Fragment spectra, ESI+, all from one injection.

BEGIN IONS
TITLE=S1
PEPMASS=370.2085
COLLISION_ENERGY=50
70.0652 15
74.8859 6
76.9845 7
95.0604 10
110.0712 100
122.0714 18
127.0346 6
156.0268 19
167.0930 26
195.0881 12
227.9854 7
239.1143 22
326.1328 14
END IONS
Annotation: [M+H]+ of C16H27N5O5; a weak lead is CCC(C)C(NC(=O)C(Cc1cnc[nH]1)NC(=O)C(N)C(C)O)C(=O)O or something close to it. Likely class: Polypeptides. The spectrum may be mixed. Retention 9.0 min.
Peak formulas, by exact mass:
239.1143 C10H15N4O3+
195.0881 C8H11N4O2+
167.0930 C7H11N4O+
156.0268 C4H4N4O3+•
122.0714 C6H8N3+
110.0712 C5H8N3+
95.0604 C5H7N2+
70.0652 C4H8N+

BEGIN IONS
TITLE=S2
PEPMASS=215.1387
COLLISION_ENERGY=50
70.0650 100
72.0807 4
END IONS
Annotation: Likely H-Pro-Val-OH, CC(C)C(NC(=O)C1CCCN1)C(=O)O or a close isomer (C10H18N2O3, [M+H]+). Likely class: Carboxylic acids and derivatives. Retention 9.0 min.
Chance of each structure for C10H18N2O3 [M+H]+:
78% H-Pro-Val-OH, CC(C)C(NC(=O)C1CCCN1)C(=O)O
22% other
Peak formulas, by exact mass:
72.0807 C4H10N+
70.0650 C4H8N+

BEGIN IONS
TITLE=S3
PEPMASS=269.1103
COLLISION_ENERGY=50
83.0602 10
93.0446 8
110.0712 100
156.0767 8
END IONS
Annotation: The ion is C10H18N2NaO5+. Another ion of the same compound would help confirm this. The spectrum may be mixed. Retention 9.0 min.

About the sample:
Instrument: Thermo Orbitrap Exploris 240
Run type: pooled QC
Run details: material: Bacterial cells
Study: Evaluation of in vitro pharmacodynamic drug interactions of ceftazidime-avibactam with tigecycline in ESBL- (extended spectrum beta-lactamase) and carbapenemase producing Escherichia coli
